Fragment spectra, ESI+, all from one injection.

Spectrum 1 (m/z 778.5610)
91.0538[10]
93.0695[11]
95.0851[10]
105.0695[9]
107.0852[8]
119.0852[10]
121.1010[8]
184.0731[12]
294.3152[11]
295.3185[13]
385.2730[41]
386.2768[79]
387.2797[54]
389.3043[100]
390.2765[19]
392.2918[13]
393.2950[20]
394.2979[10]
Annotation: Small ions: 121.1010 C9H13+, 119.0852 C9H11+, 107.0852 C8H11+, 105.0695 C8H9+, 95.0851 C7H11+, 93.0695 C7H9+, 91.0538 C7H7+. No formula scored well. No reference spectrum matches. Retention time: 3455 s.

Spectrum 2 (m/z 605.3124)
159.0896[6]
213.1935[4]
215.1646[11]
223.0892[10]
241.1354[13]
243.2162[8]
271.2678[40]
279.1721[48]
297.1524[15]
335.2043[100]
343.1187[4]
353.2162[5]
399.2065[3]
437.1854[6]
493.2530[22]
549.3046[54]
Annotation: The ion is C33H51O6P2+. This scan alone may not settle the call. Retention time: 3470 s.

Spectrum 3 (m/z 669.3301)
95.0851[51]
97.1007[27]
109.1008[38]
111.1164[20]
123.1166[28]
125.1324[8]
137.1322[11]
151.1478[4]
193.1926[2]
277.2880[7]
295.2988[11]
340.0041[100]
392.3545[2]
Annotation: Small ions: 137.1322 C10H17+, 125.1324 C9H17+, 123.1166 C9H15+, 111.1164 C8H15+, 109.1008 C8H13+, 97.1007 C7H13+, 95.0851 C7H11+. No formula scored well. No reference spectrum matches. Retention time: 3390 s.

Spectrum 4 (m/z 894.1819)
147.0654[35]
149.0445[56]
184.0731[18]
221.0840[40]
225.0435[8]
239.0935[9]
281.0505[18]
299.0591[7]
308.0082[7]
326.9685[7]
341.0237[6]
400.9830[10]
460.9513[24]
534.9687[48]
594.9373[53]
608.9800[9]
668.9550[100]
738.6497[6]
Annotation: Small ions: 149.0445 C5H9O5+, 147.0654 C6H11O4+. No formula scored well. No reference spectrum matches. Retention time: 3430 s.

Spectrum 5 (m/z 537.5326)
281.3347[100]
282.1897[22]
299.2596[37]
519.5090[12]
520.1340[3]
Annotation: The ion is C34H69N2O2+. This scan alone may not settle the call. Much of the strong signal is not assigned to this ion. Retention time: 3440 s.

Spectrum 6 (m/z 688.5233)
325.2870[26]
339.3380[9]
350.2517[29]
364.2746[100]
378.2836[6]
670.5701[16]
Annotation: Tentative composition C38H75NO7P+. Class: Glycerophospholipids. Retention time: 3382 s.

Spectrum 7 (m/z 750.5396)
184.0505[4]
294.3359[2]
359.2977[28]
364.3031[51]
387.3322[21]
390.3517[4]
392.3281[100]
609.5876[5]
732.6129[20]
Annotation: Tentative composition C43H77NO7P+. This scan alone may not settle the call. Retention time: 3399 s.

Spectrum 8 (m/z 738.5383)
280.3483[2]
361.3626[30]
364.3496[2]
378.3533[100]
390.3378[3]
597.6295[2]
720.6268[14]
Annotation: The ion is C42H77NO7P+. This scan alone may not settle the call. Retention time: 3378 s.

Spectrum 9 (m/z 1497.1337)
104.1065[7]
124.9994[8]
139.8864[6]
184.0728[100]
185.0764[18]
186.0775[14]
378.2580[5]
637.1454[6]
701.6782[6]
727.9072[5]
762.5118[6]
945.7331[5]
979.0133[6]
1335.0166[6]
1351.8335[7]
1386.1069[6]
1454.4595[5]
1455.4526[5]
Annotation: Tentative composition C82H164NO17P2+. This scan alone may not settle the call. Retention time: 3441 s.
Peaks:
  m/z 124.9994 C2H6O4P+
  m/z 184.0728 C5H15NO4P+
  m/z 979.0133 C64H132NO4+

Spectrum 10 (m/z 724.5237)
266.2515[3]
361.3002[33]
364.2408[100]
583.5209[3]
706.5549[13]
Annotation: Tentative composition C41H75NO7P+. Class: Glycerophospholipids. This scan alone may not settle the call. Retention time: 3361 s.

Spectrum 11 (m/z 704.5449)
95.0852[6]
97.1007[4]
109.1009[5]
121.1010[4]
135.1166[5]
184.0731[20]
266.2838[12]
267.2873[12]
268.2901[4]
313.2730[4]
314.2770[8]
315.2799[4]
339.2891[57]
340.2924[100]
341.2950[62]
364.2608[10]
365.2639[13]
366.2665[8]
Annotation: Tentative composition C39H77NO7P+. The selected precursor is its M+2 isotope peak. Retention time: 3456 s.

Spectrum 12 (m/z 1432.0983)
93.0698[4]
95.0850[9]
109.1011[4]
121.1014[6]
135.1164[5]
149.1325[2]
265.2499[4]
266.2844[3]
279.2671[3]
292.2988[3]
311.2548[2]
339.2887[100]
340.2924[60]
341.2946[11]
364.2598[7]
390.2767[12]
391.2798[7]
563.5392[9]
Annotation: Small ions: 135.1164 C10H15+, 121.1014 C9H13+, 95.0850 C7H11+. No formula scored well. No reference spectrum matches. Retention time: 3475 s.

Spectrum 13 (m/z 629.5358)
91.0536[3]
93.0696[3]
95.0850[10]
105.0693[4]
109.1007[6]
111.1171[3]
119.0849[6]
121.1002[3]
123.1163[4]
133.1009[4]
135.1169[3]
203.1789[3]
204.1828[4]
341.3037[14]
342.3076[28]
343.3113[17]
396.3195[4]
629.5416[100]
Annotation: Small ions: 135.1169 C10H15+, 133.1009 C10H13+, 123.1163 C9H15+, 119.0849 C9H11+, 111.1171 C8H15+, 109.1007 C8H13+, 105.0693 C8H9+, 95.0850 C7H11+, 93.0696 C7H9+, 91.0536 C7H7+. No formula scored well. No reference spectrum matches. Retention time: 3411 s.

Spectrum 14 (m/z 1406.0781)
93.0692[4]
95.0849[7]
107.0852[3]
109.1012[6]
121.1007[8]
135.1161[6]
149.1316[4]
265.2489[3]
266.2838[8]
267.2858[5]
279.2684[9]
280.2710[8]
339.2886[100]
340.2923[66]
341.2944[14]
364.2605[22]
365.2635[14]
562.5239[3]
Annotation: Small ions: 135.1161 C10H15+, 121.1007 C9H13+, 109.1012 C8H13+, 95.0849 C7H11+. No formula scored well. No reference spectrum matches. Retention time: 3461 s.

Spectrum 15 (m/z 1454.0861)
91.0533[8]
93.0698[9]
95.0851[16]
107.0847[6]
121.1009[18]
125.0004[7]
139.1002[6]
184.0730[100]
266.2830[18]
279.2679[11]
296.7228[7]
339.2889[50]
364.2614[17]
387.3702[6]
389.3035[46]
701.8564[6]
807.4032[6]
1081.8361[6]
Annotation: Small ions: 121.1009 C9H13+, 95.0851 C7H11+, 93.0698 C7H9+. No formula scored well. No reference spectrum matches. Retention time: 3457 s.

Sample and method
Species: Homo sapiens
Mass spectrometer: LTQ Orbitrap Velos
This injection: treatment: MERS-CoV expressing RFP infection; method: lipidomics, positive mode; material: Calu-3 2B4 cells; time: 12 hours
Data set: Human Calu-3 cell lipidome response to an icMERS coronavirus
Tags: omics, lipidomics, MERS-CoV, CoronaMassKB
